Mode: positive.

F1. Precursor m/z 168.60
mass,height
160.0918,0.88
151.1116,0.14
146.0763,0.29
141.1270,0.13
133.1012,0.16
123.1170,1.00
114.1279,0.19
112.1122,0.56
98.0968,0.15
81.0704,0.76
No confident match or formula. tR 4.4 min.

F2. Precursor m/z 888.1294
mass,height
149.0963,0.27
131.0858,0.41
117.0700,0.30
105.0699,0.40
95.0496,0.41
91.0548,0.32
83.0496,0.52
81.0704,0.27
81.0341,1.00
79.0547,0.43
By mass alone: 149.0963 C10H13O+, 131.0858 C10H11+, 117.0700 C9H9+, 105.0699 C8H9+, 95.0496 C6H7O+, 91.0548 C7H7+, 83.0496 C5H7O+, 81.0704 C6H9+, 81.0341 C5H5O+, 79.0547 C6H7+. tR 4.4 min.

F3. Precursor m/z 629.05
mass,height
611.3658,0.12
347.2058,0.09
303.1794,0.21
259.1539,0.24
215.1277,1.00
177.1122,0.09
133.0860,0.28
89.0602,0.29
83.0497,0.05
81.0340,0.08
By mass alone: 89.0602 C4H9O2+, 83.0497 C5H7O+, 81.0340 C5H5O+. tR 4.4 min.

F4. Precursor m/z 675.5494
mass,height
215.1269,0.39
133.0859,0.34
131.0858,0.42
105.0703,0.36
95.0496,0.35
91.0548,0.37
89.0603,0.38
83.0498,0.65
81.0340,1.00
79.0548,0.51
By mass alone: 131.0858 C10H11+, 105.0703 C8H9+, 95.0496 C6H7O+, 91.0548 C7H7+, 89.0603 C4H9O2+, 83.0498 C5H7O+, 81.0340 C5H5O+, 79.0548 C6H7+. tR 4.4 min.

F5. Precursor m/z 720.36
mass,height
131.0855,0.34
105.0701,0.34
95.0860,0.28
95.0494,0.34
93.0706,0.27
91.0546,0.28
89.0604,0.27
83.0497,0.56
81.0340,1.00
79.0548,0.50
By mass alone: 131.0855 C10H11+, 105.0701 C8H9+, 95.0860 C7H11+, 95.0494 C6H7O+, 93.0706 C7H9+, 91.0546 C7H7+, 89.0604 C4H9O2+, 83.0497 C5H7O+, 81.0340 C5H5O+, 79.0548 C6H7+. tR 4.4 min.

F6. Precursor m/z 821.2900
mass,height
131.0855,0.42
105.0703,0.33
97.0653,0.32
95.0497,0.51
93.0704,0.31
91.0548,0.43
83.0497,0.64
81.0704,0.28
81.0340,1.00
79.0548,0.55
By mass alone: 131.0855 C10H11+, 105.0703 C8H9+, 97.0653 C6H9O+, 95.0497 C6H7O+, 93.0704 C7H9+, 91.0548 C7H7+, 83.0497 C5H7O+, 81.0704 C6H9+, 81.0340 C5H5O+, 79.0548 C6H7+. tR 4.5 min.

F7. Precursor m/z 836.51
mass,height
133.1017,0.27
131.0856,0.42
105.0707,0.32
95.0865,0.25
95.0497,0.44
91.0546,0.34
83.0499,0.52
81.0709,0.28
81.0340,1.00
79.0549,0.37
By mass alone: 131.0856 C10H11+, 105.0707 C8H9+, 95.0497 C6H7O+, 91.0546 C7H7+, 83.0499 C5H7O+, 81.0340 C5H5O+, 79.0549 C6H7+. tR 4.5 min.

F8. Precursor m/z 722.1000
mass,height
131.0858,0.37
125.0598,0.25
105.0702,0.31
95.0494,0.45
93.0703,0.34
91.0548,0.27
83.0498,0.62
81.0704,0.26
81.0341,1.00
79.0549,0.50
By mass alone: 131.0858 C10H11+, 125.0598 C7H9O2+, 105.0702 C8H9+, 95.0494 C6H7O+, 93.0703 C7H9+, 91.0548 C7H7+, 83.0498 C5H7O+, 81.0704 C6H9+, 81.0341 C5H5O+, 79.0549 C6H7+. tR 4.5 min.

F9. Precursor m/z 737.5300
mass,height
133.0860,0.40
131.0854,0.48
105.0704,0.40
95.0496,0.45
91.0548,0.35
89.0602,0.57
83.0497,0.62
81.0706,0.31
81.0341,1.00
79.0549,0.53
By mass alone: 131.0854 C10H11+, 105.0704 C8H9+, 95.0496 C6H7O+, 91.0548 C7H7+, 89.0602 C4H9O2+, 83.0497 C5H7O+, 81.0706 C6H9+, 81.0341 C5H5O+, 79.0549 C6H7+. tR 4.5 min.

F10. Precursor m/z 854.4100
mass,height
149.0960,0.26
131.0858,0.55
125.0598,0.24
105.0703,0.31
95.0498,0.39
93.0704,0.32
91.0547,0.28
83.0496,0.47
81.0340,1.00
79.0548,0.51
By mass alone: 131.0858 C10H11+, 125.0598 C7H9O2+, 105.0703 C8H9+, 95.0498 C6H7O+, 93.0704 C7H9+, 91.0547 C7H7+, 83.0496 C5H7O+, 81.0340 C5H5O+, 79.0548 C6H7+. tR 4.5 min.

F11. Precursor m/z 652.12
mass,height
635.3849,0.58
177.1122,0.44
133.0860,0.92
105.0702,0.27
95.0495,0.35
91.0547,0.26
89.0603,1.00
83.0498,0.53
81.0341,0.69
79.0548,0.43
By mass alone: 105.0702 C8H9+, 95.0495 C6H7O+, 91.0547 C7H7+, 89.0603 C4H9O2+, 83.0498 C5H7O+, 81.0341 C5H5O+, 79.0548 C6H7+. tR 4.5 min.

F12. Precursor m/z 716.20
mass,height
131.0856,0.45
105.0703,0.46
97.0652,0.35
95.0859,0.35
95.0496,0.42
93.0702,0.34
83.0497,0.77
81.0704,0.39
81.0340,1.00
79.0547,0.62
By mass alone: 131.0856 C10H11+, 105.0703 C8H9+, 97.0652 C6H9O+, 95.0859 C7H11+, 95.0496 C6H7O+, 93.0702 C7H9+, 83.0497 C5H7O+, 81.0704 C6H9+, 81.0340 C5H5O+, 79.0547 C6H7+. tR 4.5 min.

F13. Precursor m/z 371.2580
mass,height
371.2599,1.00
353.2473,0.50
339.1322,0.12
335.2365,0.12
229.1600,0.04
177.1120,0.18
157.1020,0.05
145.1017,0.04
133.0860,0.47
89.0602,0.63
By mass alone: 157.1020 C12H13+, 145.1017 C11H13+, 89.0602 C4H9O2+. tR 4.6 min.

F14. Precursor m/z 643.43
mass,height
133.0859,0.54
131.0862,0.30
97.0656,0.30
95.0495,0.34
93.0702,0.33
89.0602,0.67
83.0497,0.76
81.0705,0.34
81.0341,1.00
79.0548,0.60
By mass alone: 131.0862 C10H11+, 97.0656 C6H9O+, 95.0495 C6H7O+, 93.0702 C7H9+, 89.0602 C4H9O2+, 83.0497 C5H7O+, 81.0705 C6H9+, 81.0341 C5H5O+, 79.0548 C6H7+. tR 4.6 min.

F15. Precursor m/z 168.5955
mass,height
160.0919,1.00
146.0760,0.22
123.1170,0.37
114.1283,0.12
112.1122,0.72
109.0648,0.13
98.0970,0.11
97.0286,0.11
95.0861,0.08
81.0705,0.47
Unassigned. tR 4.6 min.

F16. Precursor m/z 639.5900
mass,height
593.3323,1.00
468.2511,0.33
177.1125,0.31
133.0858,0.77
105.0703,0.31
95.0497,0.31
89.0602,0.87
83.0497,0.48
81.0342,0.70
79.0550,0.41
By mass alone: 105.0703 C8H9+, 95.0497 C6H7O+, 89.0602 C4H9O2+, 83.0497 C5H7O+, 81.0342 C5H5O+, 79.0550 C6H7+. tR 4.6 min.

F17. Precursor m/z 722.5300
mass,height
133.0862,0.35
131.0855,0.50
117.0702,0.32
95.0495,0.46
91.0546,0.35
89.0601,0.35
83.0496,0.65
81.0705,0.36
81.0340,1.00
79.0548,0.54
By mass alone: 131.0855 C10H11+, 117.0702 C9H9+, 95.0495 C6H7O+, 91.0546 C7H7+, 89.0601 C4H9O2+, 83.0496 C5H7O+, 81.0705 C6H9+, 81.0340 C5H5O+, 79.0548 C6H7+. tR 4.6 min.

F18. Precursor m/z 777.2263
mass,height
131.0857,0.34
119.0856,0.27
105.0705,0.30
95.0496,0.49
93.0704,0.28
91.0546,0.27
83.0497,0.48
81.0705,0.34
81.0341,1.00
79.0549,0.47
By mass alone: 131.0857 C10H11+, 119.0856 C9H11+, 105.0705 C8H9+, 95.0496 C6H7O+, 93.0704 C7H9+, 91.0546 C7H7+, 83.0497 C5H7O+, 81.0705 C6H9+, 81.0341 C5H5O+, 79.0549 C6H7+. tR 4.6 min.

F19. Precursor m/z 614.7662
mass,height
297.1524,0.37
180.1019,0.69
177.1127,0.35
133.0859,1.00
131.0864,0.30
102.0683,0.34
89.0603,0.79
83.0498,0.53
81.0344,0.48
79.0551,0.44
By mass alone: 131.0864 C10H11+, 89.0603 C4H9O2+, 83.0498 C5H7O+, 81.0344 C5H5O+, 79.0551 C6H7+. tR 4.6 min.

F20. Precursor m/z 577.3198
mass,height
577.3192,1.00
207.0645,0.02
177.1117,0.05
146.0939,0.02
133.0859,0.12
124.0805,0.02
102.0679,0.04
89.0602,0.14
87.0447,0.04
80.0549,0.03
By mass alone: 89.0602 C4H9O2+, 87.0447 C4H7O2+. tR 4.6 min.

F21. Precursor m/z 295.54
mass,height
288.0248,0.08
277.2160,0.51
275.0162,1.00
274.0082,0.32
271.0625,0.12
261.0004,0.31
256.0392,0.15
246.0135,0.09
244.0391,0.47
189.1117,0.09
No confident match or formula. tR 4.7 min.

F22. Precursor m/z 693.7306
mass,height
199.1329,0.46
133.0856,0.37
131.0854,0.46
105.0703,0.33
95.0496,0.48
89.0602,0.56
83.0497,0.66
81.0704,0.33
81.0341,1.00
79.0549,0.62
By mass alone: 131.0854 C10H11+, 105.0703 C8H9+, 95.0496 C6H7O+, 89.0602 C4H9O2+, 83.0497 C5H7O+, 81.0704 C6H9+, 81.0341 C5H5O+, 79.0549 C6H7+. tR 4.7 min.

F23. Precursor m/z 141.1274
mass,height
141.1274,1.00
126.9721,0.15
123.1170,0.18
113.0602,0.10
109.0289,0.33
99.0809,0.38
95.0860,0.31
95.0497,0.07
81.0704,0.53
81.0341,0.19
By mass alone: 123.1170 C9H15+, 99.0809 C6H11O+, 95.0860 C7H11+, 81.0704 C6H9+. tR 4.8 min.

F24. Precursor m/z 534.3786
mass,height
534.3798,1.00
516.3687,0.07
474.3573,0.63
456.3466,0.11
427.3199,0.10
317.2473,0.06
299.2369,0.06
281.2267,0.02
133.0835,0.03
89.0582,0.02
No annotation. tR 4.8 min.

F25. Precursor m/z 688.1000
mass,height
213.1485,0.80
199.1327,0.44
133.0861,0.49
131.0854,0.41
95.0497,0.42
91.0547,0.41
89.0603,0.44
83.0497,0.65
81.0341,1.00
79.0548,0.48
By mass alone: 131.0854 C10H11+, 95.0497 C6H7O+, 91.0547 C7H7+, 89.0603 C4H9O2+, 83.0497 C5H7O+, 81.0341 C5H5O+, 79.0548 C6H7+. tR 4.8 min.

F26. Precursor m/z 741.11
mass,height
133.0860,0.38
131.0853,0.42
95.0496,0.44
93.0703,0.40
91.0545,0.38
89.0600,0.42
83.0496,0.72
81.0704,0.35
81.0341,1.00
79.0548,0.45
By mass alone: 131.0853 C10H11+, 95.0496 C6H7O+, 93.0703 C7H9+, 91.0545 C7H7+, 89.0600 C4H9O2+, 83.0496 C5H7O+, 81.0704 C6H9+, 81.0341 C5H5O+, 79.0548 C6H7+. tR 4.8 min.

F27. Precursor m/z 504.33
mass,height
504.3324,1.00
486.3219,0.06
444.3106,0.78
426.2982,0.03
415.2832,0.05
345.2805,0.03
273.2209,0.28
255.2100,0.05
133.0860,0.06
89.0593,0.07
By mass alone: 89.0593 C4H9O2+. tR 4.9 min.

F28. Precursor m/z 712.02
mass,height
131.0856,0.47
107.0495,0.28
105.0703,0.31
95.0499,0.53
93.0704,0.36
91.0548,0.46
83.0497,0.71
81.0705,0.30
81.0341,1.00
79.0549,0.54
By mass alone: 131.0856 C10H11+, 107.0495 C7H7O+, 105.0703 C8H9+, 95.0499 C6H7O+, 93.0704 C7H9+, 91.0548 C7H7+, 83.0497 C5H7O+, 81.0705 C6H9+, 81.0341 C5H5O+, 79.0549 C6H7+. tR 4.9 min.

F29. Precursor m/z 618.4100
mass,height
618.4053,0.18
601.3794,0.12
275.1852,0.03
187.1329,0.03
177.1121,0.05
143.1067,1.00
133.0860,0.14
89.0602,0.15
By mass alone: 143.1067 C8H15O2+, 89.0602 C4H9O2+. tR 4.9 min.

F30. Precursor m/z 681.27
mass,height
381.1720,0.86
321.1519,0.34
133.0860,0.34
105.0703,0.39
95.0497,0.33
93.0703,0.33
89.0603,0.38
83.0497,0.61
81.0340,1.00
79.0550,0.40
By mass alone: 105.0703 C8H9+, 95.0497 C6H7O+, 93.0703 C7H9+, 89.0603 C4H9O2+, 83.0497 C5H7O+, 81.0340 C5H5O+, 79.0550 C6H7+. tR 4.9 min.

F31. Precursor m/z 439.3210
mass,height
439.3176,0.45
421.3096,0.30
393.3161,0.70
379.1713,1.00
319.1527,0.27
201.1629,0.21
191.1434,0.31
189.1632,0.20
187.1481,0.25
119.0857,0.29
By mass alone: 119.0857 C9H11+. tR 5.0 min.

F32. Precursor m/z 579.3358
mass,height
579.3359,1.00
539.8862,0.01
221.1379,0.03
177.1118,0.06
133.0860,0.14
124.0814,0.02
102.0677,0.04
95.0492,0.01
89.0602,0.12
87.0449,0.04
By mass alone: 95.0492 C6H7O+, 89.0602 C4H9O2+, 87.0449 C4H7O2+. tR 5.0 min.

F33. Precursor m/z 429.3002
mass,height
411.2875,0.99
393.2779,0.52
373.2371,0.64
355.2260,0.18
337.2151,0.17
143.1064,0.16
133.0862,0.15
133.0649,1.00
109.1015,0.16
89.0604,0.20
By mass alone: 109.1015 C8H13+, 89.0604 C4H9O2+. tR 5.0 min.

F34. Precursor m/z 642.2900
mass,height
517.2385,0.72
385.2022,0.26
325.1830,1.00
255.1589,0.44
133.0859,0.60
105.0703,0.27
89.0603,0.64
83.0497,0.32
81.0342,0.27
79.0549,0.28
By mass alone: 105.0703 C8H9+, 89.0603 C4H9O2+, 83.0497 C5H7O+, 81.0342 C5H5O+, 79.0549 C6H7+. tR 5.0 min.

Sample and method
Sample origin: Homo sapiens
Mass spectrometer: Q Exactive
Method: Q Exactive
Material: feces
Dataset: AMG SeedGrant
Repository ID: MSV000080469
